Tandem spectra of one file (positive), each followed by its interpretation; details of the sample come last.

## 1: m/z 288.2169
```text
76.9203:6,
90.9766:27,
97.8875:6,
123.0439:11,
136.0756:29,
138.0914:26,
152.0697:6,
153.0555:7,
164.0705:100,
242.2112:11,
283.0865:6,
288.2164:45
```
Tentative composition C15H30NO4+. Some main peaks are unassigned, so the spectrum may be mixed. Retention time: 3.1 min.

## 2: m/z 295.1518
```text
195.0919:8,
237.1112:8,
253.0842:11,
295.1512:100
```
Tentative composition C14H24NaO5+. A better scan would help confirm this. Retention time: 3.0 min.

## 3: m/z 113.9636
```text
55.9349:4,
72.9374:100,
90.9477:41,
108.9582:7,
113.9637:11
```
Reads as iron adduct ion (FeC2H4NO+). Confidence 0.97. Retention time: 3.1 min.

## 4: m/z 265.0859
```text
64.0134:3,
84.0810:5,
85.9284:4,
219.8685:4,
237.0908:12 [C16H13O2+],
247.0754:100 [C17H11O2+],
248.0818:5,
265.0833:30 [C17H13O3+ (precursor)]
```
Tentative composition C17H13O3+. Confidence 0.77. Retention time: 3.1 min.

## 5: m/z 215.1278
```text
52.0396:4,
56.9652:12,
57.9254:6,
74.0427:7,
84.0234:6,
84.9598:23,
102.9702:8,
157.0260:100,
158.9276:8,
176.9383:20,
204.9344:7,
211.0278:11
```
Tentative composition C11H19O4+. Another ion of the same compound would help confirm this. Some main peaks are unassigned, so the spectrum may be mixed. Retention time: 2.9 min.

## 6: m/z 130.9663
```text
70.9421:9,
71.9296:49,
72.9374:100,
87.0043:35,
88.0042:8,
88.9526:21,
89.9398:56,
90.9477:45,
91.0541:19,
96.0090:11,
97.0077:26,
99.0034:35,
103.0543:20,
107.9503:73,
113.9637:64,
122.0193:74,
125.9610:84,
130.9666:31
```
Reads as iron adduct ion (FeC2H5NO2+). Confidence 0.97. Retention time: 3.1 min.

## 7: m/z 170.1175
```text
56.9651:4,
95.0858:4 [C7H11+],
109.0647:5 [C7H9O+],
110.0963:11 [C7H12N+],
125.0963:4 [C8H13O+],
138.0913:100 [C8H12NO+],
139.0948:7,
152.0697:4,
170.1174:40 [C9H16NO2+ (precursor)]
```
Likely formula C9H15NO2 ([M+H]+, ion C9H16NO2+). Confidence 0.74. Retention time: 3.0 min.

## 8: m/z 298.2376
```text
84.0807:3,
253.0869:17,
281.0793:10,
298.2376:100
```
Tentative composition C17H32NO3+. A better scan would help confirm this. Retention time: 2.9 min.

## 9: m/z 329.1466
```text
88.0758:10 [C4H10NO+],
121.1003:6 [C9H13+],
191.0549:11 [C8H10NNaO3+•],
265.0855:6,
329.1471:100 [C16H22N2NaO4+ (precursor)]
```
Tentative composition C16H22N2NaO4+. Confidence 0.54. Retention time: 3.1 min.

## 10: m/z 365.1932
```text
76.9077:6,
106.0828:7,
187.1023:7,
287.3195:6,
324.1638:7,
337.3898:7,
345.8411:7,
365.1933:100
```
Tentative composition C18H30NaO6+. A better scan would help confirm this. Retention time: 3.3 min.

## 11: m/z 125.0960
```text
55.0184:13 [C3H3O+],
55.0547:82 [C4H7+],
56.9653:11,
57.0340:3,
67.0546:17 [C5H7+],
69.0338:5 [C4H5O+],
69.0702:22 [C5H9+],
79.0544:24 [C6H7+],
81.0700:43 [C6H9+],
83.0492:11 [C5H7O+],
83.0856:10 [C6H11+],
84.9598:31,
91.0541:3,
96.0807:5,
97.1012:42 [C7H13+],
102.9702:5,
107.0855:20 [C8H11+],
125.0961:100 [C8H13O+ (precursor)]
```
Likely formula C8H12O ([M+H]+, ion C8H13O+). Confidence 0.79. Retention time: 3.2 min.

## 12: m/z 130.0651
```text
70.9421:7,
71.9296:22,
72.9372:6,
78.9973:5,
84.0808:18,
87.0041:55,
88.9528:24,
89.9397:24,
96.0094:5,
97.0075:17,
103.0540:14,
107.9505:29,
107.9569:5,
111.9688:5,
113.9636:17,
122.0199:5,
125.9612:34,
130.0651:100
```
Tentative composition C9H8N+. Some main peaks are unassigned, so the spectrum may be mixed. Retention time: 3.1 min.

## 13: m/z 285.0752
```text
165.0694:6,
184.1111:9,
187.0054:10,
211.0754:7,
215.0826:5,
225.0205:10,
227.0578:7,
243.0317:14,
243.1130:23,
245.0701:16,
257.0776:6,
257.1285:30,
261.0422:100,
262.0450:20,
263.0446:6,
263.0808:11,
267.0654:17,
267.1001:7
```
The ion is C16H13O5+. A better scan would help confirm this. Some main peaks are unassigned, so the spectrum may be mixed. Retention time: 3.2 min.

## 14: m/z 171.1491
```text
53.0333:2,
55.0546:7 [C4H7+],
56.9654:3,
67.0544:2,
72.0447:65 [C3H6NO+],
83.0855:17 [C6H11+],
88.9528:2,
89.0710:84 [C3H9N2O+],
97.1014:2,
100.1123:4 [C6H14N+],
125.9611:3,
130.9664:6,
142.1461:3,
148.9772:16,
171.1492:100 [C9H19N2O+ (precursor)]
```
Likely formula C9H18N2O ([M+H]+, ion C9H19N2O+). Confidence 0.89. Retention time: 3.3 min.
Candidates for C9H18N2O [M+H]+, with the chance of each: 0.28 3-Cyclohexyl-1,1-dimethylurea, CN(C)C(=O)NC1CCCCC1; 0.72 none of these

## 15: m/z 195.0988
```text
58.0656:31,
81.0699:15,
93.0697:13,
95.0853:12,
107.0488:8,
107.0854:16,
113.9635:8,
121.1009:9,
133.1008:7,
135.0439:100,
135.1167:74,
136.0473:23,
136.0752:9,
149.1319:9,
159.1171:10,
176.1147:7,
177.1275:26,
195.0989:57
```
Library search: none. No formula scored well. By mass alone: 95.0853 C7H11+, 81.0699 C6H9+, 58.0656 C3H8N+. Retention time: 3.2 min.

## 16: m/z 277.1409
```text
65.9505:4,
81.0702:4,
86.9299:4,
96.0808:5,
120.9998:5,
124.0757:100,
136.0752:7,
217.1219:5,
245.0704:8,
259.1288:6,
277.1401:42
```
Tentative composition C14H22NaO4+. Another ion of the same compound would help confirm this. Some main peaks are unassigned, so the spectrum may be mixed. Retention time: 3.2 min.

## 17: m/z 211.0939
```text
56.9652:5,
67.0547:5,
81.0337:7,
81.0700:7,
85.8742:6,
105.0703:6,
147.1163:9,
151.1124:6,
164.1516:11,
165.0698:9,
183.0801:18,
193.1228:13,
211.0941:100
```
Tentative composition C9H16NaO4+. A better scan would help confirm this. Retention time: 3.2 min.

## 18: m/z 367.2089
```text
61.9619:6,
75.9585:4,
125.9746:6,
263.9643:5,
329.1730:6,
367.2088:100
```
Tentative composition C18H32NaO6+. A better scan would help confirm this. Retention time: 3.2 min.

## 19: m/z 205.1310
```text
56.9654:9,
80.0855:6,
104.1237:6,
107.0491:8 [C7H7O+],
113.9637:12,
145.1012:11,
147.0421:8,
161.0759:7,
178.1203:79 [C9H17NNaO+],
187.1107:9,
190.9907:7,
205.1326:100 [C10H18N2NaO+ (precursor)]
```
The ion is C10H18N2NaO+. A better scan would help confirm this. Confidence 0.92. Retention time: 3.3 min.

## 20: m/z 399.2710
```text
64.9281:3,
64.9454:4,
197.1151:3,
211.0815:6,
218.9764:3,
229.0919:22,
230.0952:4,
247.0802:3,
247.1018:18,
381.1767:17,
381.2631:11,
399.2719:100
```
Tentative composition C20H40NaO6+. Retention time: 3.2 min.

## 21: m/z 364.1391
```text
51.0332:4,
52.9744:4,
207.0792:6,
221.0955:8 [C16H13O+],
225.0909:19 [C15H13O2+],
249.0909:14 [C17H13O2+],
258.2603:5,
267.1018:100 [C17H15O3+],
285.1118:23 [C17H17O4+],
299.0452:6
```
The ion is C18H22NO7+. A better scan would help confirm this. Confidence 0.93. Retention time: 3.0 min.

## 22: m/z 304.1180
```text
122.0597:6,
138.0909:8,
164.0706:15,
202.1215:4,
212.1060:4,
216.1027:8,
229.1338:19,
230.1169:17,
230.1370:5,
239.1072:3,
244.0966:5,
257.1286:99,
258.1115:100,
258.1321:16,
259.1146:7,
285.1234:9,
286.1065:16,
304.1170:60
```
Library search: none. No formula scored well. Mass differences fit H2O to 286.1065, CH2O2 to 258.1115, C2H2O3 to 230.1169. By mass alone: 138.0909 C8H12NO+, 122.0597 C7H8NO+. Retention time: 3.3 min.

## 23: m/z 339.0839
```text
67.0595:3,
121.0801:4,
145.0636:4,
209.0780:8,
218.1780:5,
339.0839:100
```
Tentative composition C17H16NaO6+. A better scan would help confirm this. Retention time: 3.2 min.

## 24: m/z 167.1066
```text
55.0183:17 [C3H3O+],
79.0543:11 [C6H7+],
83.0491:7 [C5H7O+],
84.9598:100,
93.0699:24 [C7H9+],
95.0853:8 [C7H11+],
97.0647:13 [C6H9O+],
102.9702:21,
107.0491:8 [C7H7O+],
107.0854:15 [C8H11+],
120.9812:10,
121.1015:24 [C9H13+],
131.0855:6 [C10H11+],
139.1115:19 [C9H15O+],
143.9966:6,
149.0605:6,
149.0960:17 [C10H13O+],
167.1065:15 [C10H15O2+ (precursor)]
```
The ion is C10H15O2+. Confidence 0.97. Retention time: 3.0 min.
Candidates for C10H14O2 [M+H]+, with the chance of each: 0.38 Camphorquinone, CC12CCC(C(=O)C1=O)C2(C)C; 0.62 none of these

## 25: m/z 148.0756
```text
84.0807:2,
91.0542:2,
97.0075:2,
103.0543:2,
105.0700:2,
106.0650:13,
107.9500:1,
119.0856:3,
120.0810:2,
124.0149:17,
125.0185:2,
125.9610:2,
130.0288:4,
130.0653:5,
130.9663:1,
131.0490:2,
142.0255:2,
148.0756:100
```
The ion is C9H10NO+. Retention time: 2.9 min.

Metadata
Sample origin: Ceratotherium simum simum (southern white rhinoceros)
Acquired on: Q Exactive
Study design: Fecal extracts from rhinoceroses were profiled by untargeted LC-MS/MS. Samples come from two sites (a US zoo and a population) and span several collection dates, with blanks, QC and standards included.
Sample metadata: latitude and longitude as deposited: 32.88 N, 117.23 W; setting: zoo; material: feces; health: healthy; extract: methanol-water (1:1); method: C18 reverse phase, positive ESI, Q Exactive; sex: female
Title: SD Zoo - Rhino fecal samples 2019
